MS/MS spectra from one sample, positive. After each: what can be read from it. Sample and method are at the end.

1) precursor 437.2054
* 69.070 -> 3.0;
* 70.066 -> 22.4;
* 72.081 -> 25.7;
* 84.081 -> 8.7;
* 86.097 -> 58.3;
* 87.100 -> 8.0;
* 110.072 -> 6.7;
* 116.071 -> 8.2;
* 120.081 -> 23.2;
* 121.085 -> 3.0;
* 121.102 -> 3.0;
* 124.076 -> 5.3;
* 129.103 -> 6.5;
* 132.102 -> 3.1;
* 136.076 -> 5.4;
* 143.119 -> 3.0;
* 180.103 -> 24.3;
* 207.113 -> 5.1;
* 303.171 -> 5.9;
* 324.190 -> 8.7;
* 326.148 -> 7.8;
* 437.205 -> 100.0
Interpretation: Likely formula C23H30N2O5 ([M+Na]+, ion C23H30N2NaO5+). Another ion of the same compound would help confirm this. RT 2.8 min.
Assigned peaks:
  69.070 C5H9+
  70.066 C4H8N+
  72.081 C4H10N+
  84.081 C5H10N+
  86.097 C5H12N+
  116.071 C5H10NO2+
  120.081 C8H10N+
  121.102 C9H13+
  124.076 C7H10NO+
  129.103 C6H13N2O+
  132.102 C6H14NO2+
  136.076 C8H10NO+
  143.119 C7H15N2O+
  180.103 C10H14NO2+
  207.113 C11H15N2O2+
  303.171 C17H23N2O3+
  437.205 C23H30N2NaO5+ (precursor)

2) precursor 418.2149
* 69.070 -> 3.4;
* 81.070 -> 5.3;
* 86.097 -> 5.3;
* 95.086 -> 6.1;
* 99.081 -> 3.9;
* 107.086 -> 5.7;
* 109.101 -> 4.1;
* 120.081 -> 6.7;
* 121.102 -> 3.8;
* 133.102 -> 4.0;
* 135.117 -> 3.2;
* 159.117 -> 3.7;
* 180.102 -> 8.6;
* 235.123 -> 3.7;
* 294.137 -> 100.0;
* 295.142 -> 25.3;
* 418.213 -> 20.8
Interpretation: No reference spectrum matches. No confident formula. Fragments with one fitting formula: 120.081 C8H10N+, 107.086 C8H11+, 95.086 C7H11+, 86.097 C5H12N+, 81.070 C6H9+. RT 3.3 min.

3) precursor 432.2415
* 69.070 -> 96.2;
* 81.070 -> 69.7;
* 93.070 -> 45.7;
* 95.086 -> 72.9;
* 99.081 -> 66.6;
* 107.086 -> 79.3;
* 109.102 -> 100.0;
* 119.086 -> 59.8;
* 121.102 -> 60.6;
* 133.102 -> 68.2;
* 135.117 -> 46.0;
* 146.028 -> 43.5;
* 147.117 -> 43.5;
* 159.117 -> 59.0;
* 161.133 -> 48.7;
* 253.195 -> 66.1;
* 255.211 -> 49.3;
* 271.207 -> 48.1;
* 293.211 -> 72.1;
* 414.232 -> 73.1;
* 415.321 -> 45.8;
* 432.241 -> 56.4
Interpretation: Tentative composition C21H38NO6S+. RT 3.5 min.
Assigned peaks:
  69.070 C5H9+
  81.070 C6H9+
  93.070 C7H9+
  95.086 C7H11+
  99.081 C6H11O+
  107.086 C8H11+
  109.102 C8H13+
  119.086 C9H11+
  121.102 C9H13+
  133.102 C10H13+
  135.117 C10H15+
  146.028 C5H8NO2S+
  147.117 C11H15+
  159.117 C12H15+
  161.133 C12H17+
  253.195 C19H25+
  255.211 C19H27+
  271.207 C19H27O+
  293.211 C18H29O3+
  414.232 C21H36NO5S+ (loss of H2O)
  432.241 C21H38NO6S+ (precursor)

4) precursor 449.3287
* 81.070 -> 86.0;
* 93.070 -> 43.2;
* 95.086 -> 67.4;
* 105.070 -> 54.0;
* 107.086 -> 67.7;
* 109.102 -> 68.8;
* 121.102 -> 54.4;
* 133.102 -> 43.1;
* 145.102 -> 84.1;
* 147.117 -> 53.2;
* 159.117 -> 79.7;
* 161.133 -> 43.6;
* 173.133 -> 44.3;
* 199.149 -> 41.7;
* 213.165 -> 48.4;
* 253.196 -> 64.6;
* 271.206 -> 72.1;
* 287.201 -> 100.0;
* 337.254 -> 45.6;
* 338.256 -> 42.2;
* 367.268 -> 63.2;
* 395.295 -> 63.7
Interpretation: The ion is C27H45O5+. This scan alone may not settle the call. RT 3.4 min.
Assigned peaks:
  81.070 C6H9+
  93.070 C7H9+
  95.086 C7H11+
  105.070 C8H9+
  107.086 C8H11+
  109.102 C8H13+
  121.102 C9H13+
  133.102 C10H13+
  145.102 C11H13+
  147.117 C11H15+
  159.117 C12H15+
  161.133 C12H17+
  173.133 C13H17+
  199.149 C15H19+
  213.165 C16H21+
  271.206 C19H27O+
  287.201 C19H27O2+
  337.254 C24H33O+
  395.295 C27H39O2+ (loss of 3 H2O)

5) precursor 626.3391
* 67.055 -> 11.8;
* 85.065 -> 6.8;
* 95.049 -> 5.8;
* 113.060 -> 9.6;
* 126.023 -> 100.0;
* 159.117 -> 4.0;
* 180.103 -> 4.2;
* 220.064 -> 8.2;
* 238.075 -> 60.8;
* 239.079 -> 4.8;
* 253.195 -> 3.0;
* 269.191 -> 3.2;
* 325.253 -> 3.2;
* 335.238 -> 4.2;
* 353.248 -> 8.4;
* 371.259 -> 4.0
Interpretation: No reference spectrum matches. No confident formula. Fragments with one fitting formula: 113.060 C6H9O2+, 95.049 C6H7O+, 85.065 C5H9O+, 67.055 C5H7+. RT 3.7 min.

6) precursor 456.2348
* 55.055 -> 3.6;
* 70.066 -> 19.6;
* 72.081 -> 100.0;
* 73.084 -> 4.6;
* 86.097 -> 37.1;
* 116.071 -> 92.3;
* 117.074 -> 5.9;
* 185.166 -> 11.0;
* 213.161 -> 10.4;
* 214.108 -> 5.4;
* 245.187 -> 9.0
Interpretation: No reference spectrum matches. Formula candidates: C21H34N3O8+ (93% of fragment height). Fragments with one fitting formula: 116.071 C5H10NO2+, 86.097 C5H12N+, 72.081 C4H10N+, 70.066 C4H8N+. Often a marker: 86.097 (leucine or isoleucine immonium), 70.066 (proline immonium); isomers are possible. RT 3.0 min.

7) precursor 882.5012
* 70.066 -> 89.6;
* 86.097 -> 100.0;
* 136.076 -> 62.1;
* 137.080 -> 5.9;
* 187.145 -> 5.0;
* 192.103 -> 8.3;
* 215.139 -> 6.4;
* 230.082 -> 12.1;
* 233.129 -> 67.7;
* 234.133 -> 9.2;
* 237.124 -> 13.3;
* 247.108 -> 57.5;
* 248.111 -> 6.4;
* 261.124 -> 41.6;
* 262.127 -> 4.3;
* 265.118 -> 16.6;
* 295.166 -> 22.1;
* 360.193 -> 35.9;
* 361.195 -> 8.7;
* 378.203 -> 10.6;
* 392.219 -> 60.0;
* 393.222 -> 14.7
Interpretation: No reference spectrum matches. No confident formula. Fragments with one fitting formula: 136.076 C8H10NO+, 86.097 C5H12N+, 70.066 C4H8N+. Often a marker: 136.076 (tyrosine immonium), 86.097 (leucine or isoleucine immonium), 70.066 (proline immonium); isomers are possible. RT 3.5 min.

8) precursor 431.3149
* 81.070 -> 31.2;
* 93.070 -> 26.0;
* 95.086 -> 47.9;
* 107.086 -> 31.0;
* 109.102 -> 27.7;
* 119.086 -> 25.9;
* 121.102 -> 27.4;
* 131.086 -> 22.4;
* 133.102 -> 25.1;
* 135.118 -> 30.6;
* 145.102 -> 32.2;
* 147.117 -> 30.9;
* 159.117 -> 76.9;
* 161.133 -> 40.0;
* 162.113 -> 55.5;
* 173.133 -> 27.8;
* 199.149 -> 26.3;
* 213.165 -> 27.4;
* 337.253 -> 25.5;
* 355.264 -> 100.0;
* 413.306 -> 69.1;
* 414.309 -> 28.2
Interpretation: Tentatively CC(CCC(=O)OCCCO)C1CCC2C3C(O)C(O)C4CC(O)CCC4(C)C3CCC12C or a related isomer (C27H46O6, [M+H-2H2O]+). RT 3.8 min.
Structure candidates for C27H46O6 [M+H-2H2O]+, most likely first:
  CC(CCC(=O)OCCCO)C1CCC2C3C(O)C(O)C4CC(O)CCC4(C)C3CCC12C (0.13)
  not listed (0.87)
Assigned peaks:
  81.070 C6H9+
  93.070 C7H9+
  95.086 C7H11+
  107.086 C8H11+
  109.102 C8H13+
  119.086 C9H11+
  121.102 C9H13+
  131.086 C10H11+
  133.102 C10H13+
  135.118 C10H15+
  145.102 C11H13+
  147.117 C11H15+
  159.117 C12H15+
  161.133 C12H17+
  173.133 C13H17+
  199.149 C15H19+
  213.165 C16H21+
  337.253 C24H33O+ (loss of C3H10O3)
  355.264 C24H35O2+ (loss of C3H8O2)
  413.306 C27H41O3+ (loss of H2O)

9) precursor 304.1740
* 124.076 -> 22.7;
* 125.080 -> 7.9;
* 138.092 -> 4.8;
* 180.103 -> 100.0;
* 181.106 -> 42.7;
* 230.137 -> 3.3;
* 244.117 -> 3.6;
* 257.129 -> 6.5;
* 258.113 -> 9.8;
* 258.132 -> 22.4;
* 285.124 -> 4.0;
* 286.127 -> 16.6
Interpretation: Tentative composition C17H23N2O3+. What was isolated is the M+1 isotope of that ion. RT 3.0 min.

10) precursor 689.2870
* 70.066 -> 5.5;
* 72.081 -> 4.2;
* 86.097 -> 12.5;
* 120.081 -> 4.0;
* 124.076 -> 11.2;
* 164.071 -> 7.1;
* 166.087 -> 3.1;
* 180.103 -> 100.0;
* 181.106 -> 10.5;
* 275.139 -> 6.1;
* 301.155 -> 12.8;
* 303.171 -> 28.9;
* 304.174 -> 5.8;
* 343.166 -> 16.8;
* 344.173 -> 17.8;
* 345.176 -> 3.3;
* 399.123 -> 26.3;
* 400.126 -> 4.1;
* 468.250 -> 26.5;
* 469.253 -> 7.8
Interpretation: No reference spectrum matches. No confident formula. Fragments with one fitting formula: 124.076 C7H10NO+, 86.097 C5H12N+, 70.066 C4H8N+. RT 3.2 min.

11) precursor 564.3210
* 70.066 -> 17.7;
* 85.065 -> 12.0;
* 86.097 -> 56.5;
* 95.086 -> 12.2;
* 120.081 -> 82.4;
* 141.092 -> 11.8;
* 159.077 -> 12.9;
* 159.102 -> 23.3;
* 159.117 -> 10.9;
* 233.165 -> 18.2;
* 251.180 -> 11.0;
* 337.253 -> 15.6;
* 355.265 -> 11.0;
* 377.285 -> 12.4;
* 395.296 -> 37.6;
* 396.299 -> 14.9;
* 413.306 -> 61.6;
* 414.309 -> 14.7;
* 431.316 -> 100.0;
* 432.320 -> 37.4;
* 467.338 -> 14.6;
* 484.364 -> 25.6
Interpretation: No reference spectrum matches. No confident formula. Precursor loses SO3 to 484.364. Fragments with one fitting formula: 159.117 C12H15+, 159.102 C8H15O3+, 159.077 C6H11N2O3+, 141.092 C8H13O2+, 120.081 C8H10N+, 95.086 C7H11+, 86.097 C5H12N+, 85.065 C5H9O+, 70.066 C4H8N+. Often a marker: 120.081 (phenylalanine immonium), 86.097 (leucine or isoleucine immonium), 70.066 (proline immonium); isomers are possible. RT 3.3 min.

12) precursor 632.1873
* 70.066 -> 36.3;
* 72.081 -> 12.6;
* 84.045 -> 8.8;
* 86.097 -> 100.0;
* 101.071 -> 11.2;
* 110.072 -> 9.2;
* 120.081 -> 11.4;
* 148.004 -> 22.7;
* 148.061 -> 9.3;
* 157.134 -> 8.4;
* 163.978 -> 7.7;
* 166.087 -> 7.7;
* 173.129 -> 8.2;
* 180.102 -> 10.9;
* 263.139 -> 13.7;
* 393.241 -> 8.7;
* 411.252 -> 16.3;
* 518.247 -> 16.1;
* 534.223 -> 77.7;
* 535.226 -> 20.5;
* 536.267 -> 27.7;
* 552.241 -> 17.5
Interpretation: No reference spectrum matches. No confident formula. Fragments with one fitting formula: 173.129 C8H17N2O2+, 166.087 C9H12NO2+, 157.134 C8H17N2O+, 148.061 C5H10NO4+, 120.081 C8H10N+, 110.072 C5H8N3+, 101.071 C4H9N2O+, 86.097 C5H12N+, 84.045 C4H6NO+, 72.081 C4H10N+, 70.066 C4H8N+. Often a marker: 86.097 (leucine or isoleucine immonium), 70.066 (proline immonium); isomers are possible. RT 2.9 min.

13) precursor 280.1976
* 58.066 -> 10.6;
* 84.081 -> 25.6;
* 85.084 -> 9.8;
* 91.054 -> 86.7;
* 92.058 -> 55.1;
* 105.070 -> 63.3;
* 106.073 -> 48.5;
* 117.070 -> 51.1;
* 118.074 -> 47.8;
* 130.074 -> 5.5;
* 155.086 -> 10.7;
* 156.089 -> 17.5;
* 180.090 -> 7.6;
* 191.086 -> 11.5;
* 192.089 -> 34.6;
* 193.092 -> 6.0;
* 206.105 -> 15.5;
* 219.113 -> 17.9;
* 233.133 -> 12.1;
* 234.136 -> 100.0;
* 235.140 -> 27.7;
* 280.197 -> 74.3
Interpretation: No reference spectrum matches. No confident formula. Fragments with one fitting formula: 58.066 C3H8N+. RT 3.7 min.

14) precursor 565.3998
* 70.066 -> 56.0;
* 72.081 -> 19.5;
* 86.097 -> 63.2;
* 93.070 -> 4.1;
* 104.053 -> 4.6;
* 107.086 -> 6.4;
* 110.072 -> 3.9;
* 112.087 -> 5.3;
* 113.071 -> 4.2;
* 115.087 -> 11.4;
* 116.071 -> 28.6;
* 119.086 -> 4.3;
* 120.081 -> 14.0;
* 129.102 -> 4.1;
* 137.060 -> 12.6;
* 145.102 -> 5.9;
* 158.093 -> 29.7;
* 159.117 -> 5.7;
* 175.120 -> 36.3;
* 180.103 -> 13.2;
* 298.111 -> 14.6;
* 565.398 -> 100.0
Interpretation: Tentatively Arg-CA, CC(CCC(=O)NC(CCCNC(=N)N)C(=O)O)C1CCC2C3C(O)CC4CC(O)CCC4(C)C3CC(O)C12C or a related isomer (C30H52N4O6, [M+H]+). RT 3.1 min.
Assigned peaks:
  70.066 C4H8N+
  72.081 C4H10N+
  86.097 C5H12N+
  93.070 C7H9+
  107.086 C8H11+
  110.072 C5H8N3+
  112.087 C5H10N3+
  113.071 C5H9N2O+
  115.087 C5H11N2O+
  116.071 C5H10NO2+
  119.086 C9H11+
  120.081 C8H10N+
  129.102 C6H13N2O+
  137.060 C8H9O2+
  145.102 C11H13+
  158.093 C6H12N3O2+
  159.117 C12H15+
  175.120 C6H15N4O2+
  180.103 C10H14NO2+
  565.398 C30H53N4O6+ (precursor)

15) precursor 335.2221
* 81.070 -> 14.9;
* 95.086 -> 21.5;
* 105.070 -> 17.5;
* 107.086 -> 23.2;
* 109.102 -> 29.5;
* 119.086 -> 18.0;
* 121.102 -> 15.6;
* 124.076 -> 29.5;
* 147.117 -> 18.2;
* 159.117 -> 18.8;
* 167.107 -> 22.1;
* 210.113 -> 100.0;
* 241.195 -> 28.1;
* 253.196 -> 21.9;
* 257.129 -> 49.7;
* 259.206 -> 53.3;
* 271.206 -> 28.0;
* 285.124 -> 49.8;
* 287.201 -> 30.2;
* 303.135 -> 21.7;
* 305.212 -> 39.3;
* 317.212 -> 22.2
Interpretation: Likely formula C20H30O4 ([M+H]+, ion C20H31O4+). RT 3.2 min.
Assigned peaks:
  81.070 C6H9+
  95.086 C7H11+
  105.070 C8H9+
  107.086 C8H11+
  109.102 C8H13+
  119.086 C9H11+
  121.102 C9H13+
  147.117 C11H15+
  159.117 C12H15+
  167.107 C10H15O2+
  241.195 C18H25+ (loss of C2H6O4)
  253.196 C19H25+ (loss of CH6O4)
  259.206 C18H27O+ (loss of C2H4O3)
  271.206 C19H27O+ (loss of CH2O2 + H2O)
  287.201 C19H27O2+ (loss of CH4O2)
  305.212 C19H29O3+ (loss of CH2O)
  317.212 C20H29O3+ (loss of H2O)

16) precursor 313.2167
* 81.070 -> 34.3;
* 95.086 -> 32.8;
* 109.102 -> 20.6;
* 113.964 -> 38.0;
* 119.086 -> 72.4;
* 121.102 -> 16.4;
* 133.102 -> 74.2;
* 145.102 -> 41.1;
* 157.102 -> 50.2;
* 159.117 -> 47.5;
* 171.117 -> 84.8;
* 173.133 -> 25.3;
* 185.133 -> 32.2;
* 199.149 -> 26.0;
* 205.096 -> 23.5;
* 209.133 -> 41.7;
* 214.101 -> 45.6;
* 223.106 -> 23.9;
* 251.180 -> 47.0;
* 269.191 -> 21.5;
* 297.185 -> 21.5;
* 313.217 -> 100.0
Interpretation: Tentative composition C21H29O2+. RT 3.8 min.
Assigned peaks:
  81.070 C6H9+
  95.086 C7H11+
  109.102 C8H13+
  119.086 C9H11+
  121.102 C9H13+
  133.102 C10H13+
  145.102 C11H13+
  157.102 C12H13+
  159.117 C12H15+
  171.117 C13H15+
  173.133 C13H17+
  185.133 C14H17+
  199.149 C15H19+
  209.133 C16H17+
  251.180 C19H23+ (loss of C2H6O2)
  269.191 C19H25O+ (loss of C2H4O)
  297.185 C20H25O2+ (loss of CH4)
  313.217 C21H29O2+ (precursor)

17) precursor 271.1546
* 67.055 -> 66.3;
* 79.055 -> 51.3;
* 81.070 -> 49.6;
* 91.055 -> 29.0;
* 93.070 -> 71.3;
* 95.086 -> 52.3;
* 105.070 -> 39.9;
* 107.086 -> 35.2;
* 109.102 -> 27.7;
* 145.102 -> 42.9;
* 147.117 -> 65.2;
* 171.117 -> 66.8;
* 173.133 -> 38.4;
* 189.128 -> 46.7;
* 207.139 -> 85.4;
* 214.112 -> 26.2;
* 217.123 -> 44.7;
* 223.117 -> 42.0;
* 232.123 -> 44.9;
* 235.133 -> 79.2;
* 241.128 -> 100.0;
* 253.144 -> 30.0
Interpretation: Likely formula C14H22O5 ([M+H]+, ion C14H23O5+). RT 3.3 min.
Assigned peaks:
  67.055 C5H7+
  79.055 C6H7+
  81.070 C6H9+
  91.055 C7H7+
  93.070 C7H9+
  95.086 C7H11+
  105.070 C8H9+
  107.086 C8H11+
  109.102 C8H13+
  145.102 C11H13+
  147.117 C11H15+
  171.117 C13H15+
  173.133 C13H17+ (loss of CH6O5)
  189.128 C13H17O+ (loss of CH6O4)
  207.139 C13H19O2+ (loss of CH2O2 + H2O)
  217.123 C14H17O2+ (loss of 3 H2O)
  235.133 C14H19O3+ (loss of 2 H2O)
  253.144 C14H21O4+ (loss of H2O)

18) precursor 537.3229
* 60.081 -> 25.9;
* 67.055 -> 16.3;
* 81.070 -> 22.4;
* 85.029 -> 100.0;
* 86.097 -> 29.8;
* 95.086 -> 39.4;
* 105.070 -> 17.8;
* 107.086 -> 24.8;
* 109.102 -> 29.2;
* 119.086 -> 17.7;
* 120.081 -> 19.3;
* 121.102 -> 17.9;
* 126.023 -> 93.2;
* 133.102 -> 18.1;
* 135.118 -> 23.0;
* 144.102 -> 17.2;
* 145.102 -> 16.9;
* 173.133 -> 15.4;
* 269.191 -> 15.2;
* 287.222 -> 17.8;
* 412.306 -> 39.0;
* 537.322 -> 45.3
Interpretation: Likely formula C25H48N2O8S ([M+H]+, ion C25H49N2O8S+). RT 3.7 min.
Structure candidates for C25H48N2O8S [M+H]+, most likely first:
  C[N+](C)(C)CC(CC(=O)[O-])OC(=O)CCCCCCCCCCCCCCC(=O)NCCS(=O)(=O)O (in silico) (0.21)
  not listed (0.79)
Assigned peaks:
  60.081 C3H10N+
  67.055 C5H7+
  81.070 C6H9+
  85.029 C4H5O2+
  86.097 C5H12N+
  95.086 C7H11+
  105.070 C8H9+
  107.086 C8H11+
  109.102 C8H13+
  119.086 C9H11+
  120.081 C8H10N+
  121.102 C9H13+
  126.023 C2H8NO3S+
  133.102 C10H13+
  135.118 C10H15+
  144.102 C7H14NO2+
  145.102 C11H13+
  173.133 C13H17+
  269.191 C19H25O+
  287.222 C16H31O4+
  412.306 C23H42NO5+
  537.322 C25H49N2O8S+ (precursor)

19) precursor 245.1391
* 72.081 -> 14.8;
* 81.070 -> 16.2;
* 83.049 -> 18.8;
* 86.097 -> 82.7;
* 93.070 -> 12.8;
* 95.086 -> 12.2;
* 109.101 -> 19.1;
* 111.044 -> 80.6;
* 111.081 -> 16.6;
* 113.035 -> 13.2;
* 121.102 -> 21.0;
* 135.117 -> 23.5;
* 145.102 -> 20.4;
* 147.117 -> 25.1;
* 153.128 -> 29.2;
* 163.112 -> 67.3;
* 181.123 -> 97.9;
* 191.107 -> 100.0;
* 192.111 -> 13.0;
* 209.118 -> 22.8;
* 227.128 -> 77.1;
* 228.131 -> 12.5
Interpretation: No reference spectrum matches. No confident formula. Precursor loses H2O to 227.128, 2 H2O to 209.118, 3 H2O to 191.107, CH2O2 + H2O to 181.123. Fragments with one fitting formula: 153.128 C10H17O+, 135.117 C10H15+, 121.102 C9H13+, 111.081 C7H11O+, 111.044 C6H7O2+, 109.101 C8H13+, 95.086 C7H11+, 93.070 C7H9+, 86.097 C5H12N+, 83.049 C5H7O+, 81.070 C6H9+, 72.081 C4H10N+. Often a marker: 86.097 (leucine or isoleucine immonium); isomers are possible. RT 3.0 min.

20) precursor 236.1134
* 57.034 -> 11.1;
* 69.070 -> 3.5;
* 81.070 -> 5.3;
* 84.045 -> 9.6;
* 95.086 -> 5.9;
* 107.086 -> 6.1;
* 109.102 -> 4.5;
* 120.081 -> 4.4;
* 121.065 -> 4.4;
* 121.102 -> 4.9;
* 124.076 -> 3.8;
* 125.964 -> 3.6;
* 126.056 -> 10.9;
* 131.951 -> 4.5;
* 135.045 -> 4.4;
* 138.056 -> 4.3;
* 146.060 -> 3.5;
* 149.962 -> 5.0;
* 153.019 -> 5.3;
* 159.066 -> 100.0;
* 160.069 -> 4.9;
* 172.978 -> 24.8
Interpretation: Tentatively triacetin, CC(=O)OCC(COC(C)=O)OC(C)=O or a related isomer (C9H14O6, [M+NH4]+). RT 2.8 min.
Structure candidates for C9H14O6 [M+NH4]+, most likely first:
  triacetin, CC(=O)OCC(COC(C)=O)OC(C)=O (0.49)
  1,1-diacetyloxypropan-2-yl acetate, CC(=O)OC(C)C(OC(C)=O)OC(C)=O (0.04)
  not listed (0.47)
Assigned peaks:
  57.034 C3H5O+
  81.070 C6H9+
  95.086 C7H11+
  107.086 C8H11+
  109.102 C8H13+
  121.065 C8H9O+
  135.045 C8H7O2+
  159.066 C7H11O4+ (loss of C2H7NO2)

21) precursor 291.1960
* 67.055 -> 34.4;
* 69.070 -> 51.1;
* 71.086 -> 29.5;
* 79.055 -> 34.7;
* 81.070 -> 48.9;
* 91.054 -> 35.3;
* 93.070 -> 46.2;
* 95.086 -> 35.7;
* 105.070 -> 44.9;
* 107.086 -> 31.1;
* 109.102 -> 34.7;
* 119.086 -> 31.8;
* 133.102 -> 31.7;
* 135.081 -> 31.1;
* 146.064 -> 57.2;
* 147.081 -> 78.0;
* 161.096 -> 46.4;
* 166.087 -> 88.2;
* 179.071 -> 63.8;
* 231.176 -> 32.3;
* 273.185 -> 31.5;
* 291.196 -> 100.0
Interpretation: The ion is C18H27O3+. May be an in-source fragment. RT 3.0 min.
Assigned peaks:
  67.055 C5H7+
  69.070 C5H9+
  71.086 C5H11+
  79.055 C6H7+
  81.070 C6H9+
  91.054 C7H7+
  93.070 C7H9+
  95.086 C7H11+
  105.070 C8H9+
  107.086 C8H11+
  109.102 C8H13+
  119.086 C9H11+
  133.102 C10H13+
  135.081 C9H11O+
  147.081 C10H11O+
  161.096 C11H13O+
  179.071 C10H11O3+
  231.176 C16H23O+ (loss of C2H4O2)
  273.185 C18H25O2+ (loss of H2O)
  291.196 C18H27O3+ (precursor)

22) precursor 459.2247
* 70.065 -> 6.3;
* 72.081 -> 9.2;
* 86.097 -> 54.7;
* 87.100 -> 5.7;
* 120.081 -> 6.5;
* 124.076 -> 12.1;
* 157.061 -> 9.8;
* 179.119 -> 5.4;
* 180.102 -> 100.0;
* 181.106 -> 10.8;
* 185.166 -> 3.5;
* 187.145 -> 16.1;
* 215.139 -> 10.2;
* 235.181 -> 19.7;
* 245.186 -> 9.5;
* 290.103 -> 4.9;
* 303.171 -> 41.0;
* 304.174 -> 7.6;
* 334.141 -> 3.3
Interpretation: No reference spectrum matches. Formula candidates: C23H31N4O6+ (97% of fragment height). Fragments with one fitting formula: 157.061 C6H9N2O3+, 124.076 C7H10NO+, 120.081 C8H10N+, 86.097 C5H12N+, 72.081 C4H10N+, 70.065 C4H8N+. Often a marker: 86.097 (leucine or isoleucine immonium); isomers are possible. RT 2.8 min.

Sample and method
Species: Mus musculus
Mass spectrometer: Q Exactive
Material: feces
Study: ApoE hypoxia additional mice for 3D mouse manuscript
